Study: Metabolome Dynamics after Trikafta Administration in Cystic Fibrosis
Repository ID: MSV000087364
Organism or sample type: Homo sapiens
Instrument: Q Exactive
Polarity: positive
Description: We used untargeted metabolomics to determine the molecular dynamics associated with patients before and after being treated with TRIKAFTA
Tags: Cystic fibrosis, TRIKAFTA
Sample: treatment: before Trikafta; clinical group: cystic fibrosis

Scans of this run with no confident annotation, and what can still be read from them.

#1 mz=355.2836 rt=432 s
55.0544|28.7 = C4H7+
57.0700|12.6 = C4H9+
67.0542|72.6 = C5H7+
69.0698|36.2 = C5H9+
71.0854|8.8 = C5H11+
79.0543|18.2 = C6H7+
81.0697|100.0 = C6H9+
83.0853|30.4 = C6H11+
91.0540|17.7 = C7H7+
93.0697|22.4 = C7H9+
95.0853|76.9 = C7H11+
97.1009|15.9 = C7H13+
105.0698|15.1 = C8H9+
107.0853|18.5 = C8H11+
109.1010|43.3 = C8H13+
119.0855|12.0 = C9H11+
121.1009|26.5 = C9H13+
123.1165|17.3 = C9H15+
133.1011|17.3 = C10H13+
135.1164|13.3 = C10H15+
147.1165|15.1 = C11H15+
149.1322|10.7 = C11H17+
161.1322|17.7 = C12H17+
163.1478|10.0 = C12H19+
175.1478|9.2 = C13H19+
245.2259|45.2 = C18H29+
263.2360|53.4 = C18H31O+
337.2725|24.4 = C21H37O3+
Annotation: Likely formula C21H38O4 ([M+H]+, ion C21H39O4+).

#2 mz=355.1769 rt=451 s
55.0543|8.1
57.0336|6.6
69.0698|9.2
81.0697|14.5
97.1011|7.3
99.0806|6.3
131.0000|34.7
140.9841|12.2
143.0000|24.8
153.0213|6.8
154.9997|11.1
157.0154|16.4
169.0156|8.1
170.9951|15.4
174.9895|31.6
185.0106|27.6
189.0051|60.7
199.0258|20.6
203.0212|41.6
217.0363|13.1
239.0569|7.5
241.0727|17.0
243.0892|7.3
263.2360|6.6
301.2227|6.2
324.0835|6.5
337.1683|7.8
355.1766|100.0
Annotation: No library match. Formula candidates: C17H28N2O4P+ (score 0.89, explains 100%). The first would be C17H27N2O4P as [M+H]+. If C17H28N2O4P+: fragments: 337.1683 C17H26N2O3P+, 243.0892 C10H16N2O3P+, 241.0727 C10H14N2O3P+, 239.0569 C10H12N2O3P+, 217.0363 C7H10N2O4P+, 203.0212 C6H8N2O4P+, 199.0258 C7H8N2O3P+, 189.0051 C5H6N2O4P+, 185.0106 C6H6N2O3P+, 174.9895 C4H4N2O4P+, 170.9951 C5H4N2O3P+, 99.0806 C6H11O+, 97.1011 C7H13+, 81.0697 C6H9+, 69.0698 C5H9+, 57.0336 C3H5O+, 55.0543 C4H7+.

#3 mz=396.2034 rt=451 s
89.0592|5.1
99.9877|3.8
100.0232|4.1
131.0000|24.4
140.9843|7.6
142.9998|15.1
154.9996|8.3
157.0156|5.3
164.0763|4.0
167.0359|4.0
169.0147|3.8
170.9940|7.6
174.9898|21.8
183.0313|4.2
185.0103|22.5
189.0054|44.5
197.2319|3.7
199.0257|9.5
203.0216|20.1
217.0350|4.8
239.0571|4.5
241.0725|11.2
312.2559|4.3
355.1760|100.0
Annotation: Reads as metal adduct ion.

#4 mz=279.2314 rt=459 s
55.0544|2.6
57.0337|2.3
57.0700|24.7 = C4H9+
67.0542|14.4 = C5H7+
69.0698|3.3
79.0541|3.3
81.0698|11.7 = C6H9+
83.0854|3.3
85.1010|29.3 = C6H13+
91.0540|8.0 = C7H7+
93.0697|4.0
95.0854|13.5 = C7H11+
107.0852|2.8
109.1010|6.3 = C8H13+
113.0959|37.2 = C7H13O+
121.0281|4.1
121.1006|1.9
123.1166|3.1
133.1009|15.0 = C10H13+
135.1170|2.3
149.0231|100.0
149.1325|4.3 = C11H17+
151.1111|2.8
167.0338|2.9
167.1429|3.1
205.0854|2.1
261.2200|2.7
279.2313|64.9 = C18H31O2+ precursor
Annotation: Composition C18H31O2+; not identified further.

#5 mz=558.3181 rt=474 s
55.0543|5.9 = C4H7+
57.0336|7.3 = C3H5O+
60.0553|5.0
67.0541|13.0 = C5H7+
69.0697|8.4 = C5H9+
79.0541|20.2 = C6H7+
81.0695|13.9 = C6H9+
91.0539|21.3 = C7H7+
93.0701|14.5 = C7H9+
95.0853|9.9 = C7H11+
104.1067|18.5 = C5H14NO+
105.0698|13.9 = C8H9+
119.0857|10.7 = C9H11+
133.8646|6.1
201.0835|6.2
306.0648|6.7
340.1192|6.8
363.2137|7.1
371.2313|9.3
408.3741|5.9
417.2982|100.0 = C26H41O4+
492.6826|6.6
Annotation: Likely formula C28H48NO8P ([M+H]+, ion C28H49NO8P+). Class: Glycerophospholipids.

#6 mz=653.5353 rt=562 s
55.0546|41.3 = C4H7+
57.0337|12.7 = C3H5O+
57.0702|13.6 = C4H9+
67.0544|82.3 = C5H7+
69.0701|45.5 = C5H9+
79.0543|24.4 = C6H7+
81.0699|100.0 = C6H9+
83.0855|36.0 = C6H11+
91.0544|25.9 = C7H7+
93.0700|33.2 = C7H9+
95.0856|92.3 = C7H11+
97.1011|15.2 = C7H13+
105.0700|23.0 = C8H9+
107.0858|23.1 = C8H11+
109.1013|39.3 = C8H13+
119.0856|19.8 = C9H11+
121.1016|22.7 = C9H13+
123.1168|17.2 = C9H15+
133.1013|16.0 = C10H13+
135.1170|13.9 = C10H15+
137.1326|8.2 = C10H17+
149.1327|13.5 = C11H17+
261.2218|11.9 = C18H29O+
263.2366|9.7 = C18H31O+
337.2740|76.3 = C21H37O3+
339.2887|16.6 = C21H39O3+
599.5031|99.7 = C39H67O4+
617.5134|79.0 = C39H69O5+
Annotation: Ion formula probably C39H73O7+.
